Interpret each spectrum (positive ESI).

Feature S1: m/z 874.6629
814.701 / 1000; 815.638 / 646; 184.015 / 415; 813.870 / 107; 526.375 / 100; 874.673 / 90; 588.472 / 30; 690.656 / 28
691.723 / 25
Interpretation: Best ion formula, uncertain: C52H93NO7P+. This scan alone may not settle the call. Much of the strong signal is not assigned to this ion. Eluted at 22.7 min.

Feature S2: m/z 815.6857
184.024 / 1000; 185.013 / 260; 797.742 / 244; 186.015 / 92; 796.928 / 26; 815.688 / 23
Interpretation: Best ion formula, uncertain: C47H94N2O6P+. The selected precursor is its M+2 isotope peak. Eluted at 23.1 min.

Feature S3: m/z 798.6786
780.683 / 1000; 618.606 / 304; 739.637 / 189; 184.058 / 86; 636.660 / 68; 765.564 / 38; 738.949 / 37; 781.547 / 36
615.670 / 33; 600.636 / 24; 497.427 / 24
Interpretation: The ion is C47H92NO8+. This scan alone may not settle the call. Eluted at 23.8 min.

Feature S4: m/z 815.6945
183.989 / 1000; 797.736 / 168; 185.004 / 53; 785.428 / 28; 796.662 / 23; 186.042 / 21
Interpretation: Best ion formula, uncertain: C47H96N2O6P+. This scan alone may not settle the call. Eluted at 23.6 min.

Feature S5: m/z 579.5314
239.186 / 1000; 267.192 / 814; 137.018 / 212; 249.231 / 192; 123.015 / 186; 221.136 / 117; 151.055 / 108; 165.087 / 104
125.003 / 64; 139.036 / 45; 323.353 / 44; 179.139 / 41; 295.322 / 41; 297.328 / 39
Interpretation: The ion is C37H71O4+. This scan alone may not settle the call. Eluted at 24.0 min.

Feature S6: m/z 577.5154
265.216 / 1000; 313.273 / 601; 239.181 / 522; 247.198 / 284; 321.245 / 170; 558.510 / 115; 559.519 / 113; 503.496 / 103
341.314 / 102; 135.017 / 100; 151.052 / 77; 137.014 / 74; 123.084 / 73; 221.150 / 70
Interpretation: Best ion formula, uncertain: C37H69O4+. Eluted at 23.2 min.
Peaks:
- 265.216: C17H29O2+
- 313.273: C19H37O3+

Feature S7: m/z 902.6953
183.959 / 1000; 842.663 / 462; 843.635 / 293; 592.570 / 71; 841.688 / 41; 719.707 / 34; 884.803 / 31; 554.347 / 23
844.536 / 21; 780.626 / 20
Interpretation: Best ion formula, uncertain: C54H97NO7P+. This scan alone may not settle the call. Much of the strong signal is not assigned to this ion. Eluted at 23.5 min.

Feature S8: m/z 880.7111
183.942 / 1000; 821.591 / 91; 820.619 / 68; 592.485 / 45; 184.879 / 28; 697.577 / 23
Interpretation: Best ion formula, uncertain: C52H99NO7P+. Much of the strong signal is not assigned to this ion. Eluted at 24.1 min.

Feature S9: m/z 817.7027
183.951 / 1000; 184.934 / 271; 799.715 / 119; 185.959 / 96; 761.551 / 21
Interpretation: Best ion formula, uncertain: C47H96N2O6P+. The selected precursor is its M+2 isotope peak. Eluted at 23.4 min.

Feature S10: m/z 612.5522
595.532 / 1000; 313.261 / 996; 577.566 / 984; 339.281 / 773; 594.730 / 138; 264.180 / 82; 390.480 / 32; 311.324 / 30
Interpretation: Best ion formula, uncertain: C37H74NO5+. Eluted at 23.1 min.

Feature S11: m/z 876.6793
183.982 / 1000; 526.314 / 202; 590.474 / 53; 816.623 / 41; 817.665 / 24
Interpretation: Best ion formula, uncertain: C52H95NO7P+. This scan alone may not settle the call. Much of the strong signal is not assigned to this ion. Eluted at 23.6 min.

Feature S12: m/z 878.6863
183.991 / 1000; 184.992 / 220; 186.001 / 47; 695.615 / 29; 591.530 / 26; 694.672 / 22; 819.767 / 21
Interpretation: Best ion formula, uncertain: C52H95NO7P+. The selected precursor is its M+2 isotope peak. Eluted at 22.9 min.

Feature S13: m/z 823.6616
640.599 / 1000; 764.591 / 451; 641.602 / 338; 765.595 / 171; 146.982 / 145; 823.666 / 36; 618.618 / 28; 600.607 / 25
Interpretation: C46H93N2NaO6P+; most likely C46H93N2O6P as [M+Na]+. No structure assigned. Likely class: Sphingolipids. Eluted at 23.5 min.
Peaks:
- 146.982: C2H5NaO4P+
- 764.591: C43H84NNaO6P+
- 823.666: C46H93N2NaO6P+ precursor

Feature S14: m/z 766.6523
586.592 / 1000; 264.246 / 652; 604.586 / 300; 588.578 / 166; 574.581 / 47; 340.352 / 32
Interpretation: The ion is C46H88NO7+. This scan alone may not settle the call. Eluted at 23.3 min.

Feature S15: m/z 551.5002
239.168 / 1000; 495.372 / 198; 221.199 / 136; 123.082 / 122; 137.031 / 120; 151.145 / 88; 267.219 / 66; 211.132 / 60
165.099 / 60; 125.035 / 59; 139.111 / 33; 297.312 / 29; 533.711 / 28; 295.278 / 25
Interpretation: The ion is C35H67O4+. This scan alone may not settle the call. Eluted at 23.1 min.

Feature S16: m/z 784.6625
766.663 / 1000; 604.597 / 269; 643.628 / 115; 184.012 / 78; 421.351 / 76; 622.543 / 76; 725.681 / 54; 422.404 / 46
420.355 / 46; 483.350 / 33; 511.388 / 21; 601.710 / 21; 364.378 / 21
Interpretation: Best ion formula, uncertain: C46H90NO8+. Eluted at 23.3 min.

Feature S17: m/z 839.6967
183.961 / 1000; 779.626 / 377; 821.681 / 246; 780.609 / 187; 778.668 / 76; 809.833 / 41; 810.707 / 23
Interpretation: Best ion formula, uncertain: C49H96N2O6P+. This scan alone may not settle the call. Much of the strong signal is not assigned to this ion. Eluted at 23.2 min.

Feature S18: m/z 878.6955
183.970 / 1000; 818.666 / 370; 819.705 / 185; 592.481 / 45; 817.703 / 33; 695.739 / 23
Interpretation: Best ion formula, uncertain: C52H97NO7P+. This scan alone may not settle the call. Much of the strong signal is not assigned to this ion. Eluted at 23.9 min.

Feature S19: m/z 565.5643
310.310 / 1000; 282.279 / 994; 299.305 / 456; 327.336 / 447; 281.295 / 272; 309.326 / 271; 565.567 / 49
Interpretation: [M+H]+ of C36H72N2O2; probably N-[2-(hexadecanoylamino)ethyl]octadecanamide, CCCCCCCCCCCCCCCCCC(=O)NCCNC(=O)CCCCCCCCCCCCCCC or a near isomer. Likely class: Fatty Acyls. Eluted at 22.7 min.
Candidates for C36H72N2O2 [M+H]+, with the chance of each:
- N-[2-(hexadecanoylamino)ethyl]octadecanamide, CCCCCCCCCCCCCCCCCC(=O)NCCNC(=O)CCCCCCCCCCCCCCC (0.73)
- something else (0.27)
Peaks:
- 281.295: C18H37N2+
- 282.279: C18H36NO+
- 299.305: C18H39N2O+
- 309.326: C20H41N2+
- 310.310: C20H40NO+
- 327.336: C20H43N2O+
- 565.567: C36H73N2O2+ precursor

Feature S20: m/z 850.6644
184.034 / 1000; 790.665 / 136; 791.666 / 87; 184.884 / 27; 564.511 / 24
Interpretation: Best ion formula, uncertain: C50H93NO7P+. This scan alone may not settle the call. Much of the strong signal is not assigned to this ion. Eluted at 22.8 min.

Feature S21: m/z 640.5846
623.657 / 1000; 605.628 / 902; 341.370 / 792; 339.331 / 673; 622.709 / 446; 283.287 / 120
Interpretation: The ion is C39H78NO5+. This scan alone may not settle the call. Much of the strong signal is not assigned to this ion. Eluted at 24.1 min.

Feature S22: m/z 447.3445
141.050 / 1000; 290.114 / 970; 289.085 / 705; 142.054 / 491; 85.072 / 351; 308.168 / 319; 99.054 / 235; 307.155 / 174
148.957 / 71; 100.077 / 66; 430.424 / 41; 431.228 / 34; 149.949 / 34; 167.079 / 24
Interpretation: Best ion formula, uncertain: C28H47O4+. This scan alone may not settle the call. Much of the strong signal is not assigned to this ion. Eluted at 23.5 min.

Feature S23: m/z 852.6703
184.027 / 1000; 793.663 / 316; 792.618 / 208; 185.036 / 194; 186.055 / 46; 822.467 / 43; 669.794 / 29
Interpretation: Best ion formula, uncertain: C50H93NO7P+. The selected precursor is its M+2 isotope peak. Eluted at 22.7 min.

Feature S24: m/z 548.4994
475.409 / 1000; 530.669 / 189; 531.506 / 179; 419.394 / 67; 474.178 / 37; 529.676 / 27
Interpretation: The ion is C35H66NO3+. This scan alone may not settle the call. Much of the strong signal is not assigned to this ion. Eluted at 23.3 min.

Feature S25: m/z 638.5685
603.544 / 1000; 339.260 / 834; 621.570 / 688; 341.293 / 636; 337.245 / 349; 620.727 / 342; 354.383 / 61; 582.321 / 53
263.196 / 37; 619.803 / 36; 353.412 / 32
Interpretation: Best ion formula, uncertain: C39H76NO5+. This scan alone may not settle the call. Much of the strong signal is not assigned to this ion. Eluted at 23.3 min.

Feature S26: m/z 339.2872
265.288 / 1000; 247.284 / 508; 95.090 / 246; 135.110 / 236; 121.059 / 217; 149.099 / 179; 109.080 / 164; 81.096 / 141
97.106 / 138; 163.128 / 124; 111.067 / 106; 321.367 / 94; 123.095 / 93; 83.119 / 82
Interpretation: Best ion formula, uncertain: C21H39O3+. Much of the strong signal is not assigned to this ion. Eluted at 23.1 min.

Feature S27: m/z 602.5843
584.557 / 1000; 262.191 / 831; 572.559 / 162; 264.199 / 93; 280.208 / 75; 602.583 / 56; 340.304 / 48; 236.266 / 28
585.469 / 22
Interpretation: The ion is C40H76NO2+. This scan alone may not settle the call. Eluted at 23.5 min.

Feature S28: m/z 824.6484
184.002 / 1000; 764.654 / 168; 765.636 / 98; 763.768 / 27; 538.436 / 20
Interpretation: C48H91NO7P+; most likely C48H90NO7P as [M+H]+. No structure assigned. Likely class: Glycerophospholipids. This scan alone may not settle the call. Eluted at 22.7 min.

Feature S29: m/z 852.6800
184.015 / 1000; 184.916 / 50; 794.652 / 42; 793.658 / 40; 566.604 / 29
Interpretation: Best ion formula, uncertain: C50H95NO7P+. Eluted at 23.8 min.
Peaks:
- 184.015: C7H7NO3P+

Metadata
MS platform: LTQ Velos ETD
Method: LC-MS/MS lipidomics positive mode
Run type: pooled QC
Study: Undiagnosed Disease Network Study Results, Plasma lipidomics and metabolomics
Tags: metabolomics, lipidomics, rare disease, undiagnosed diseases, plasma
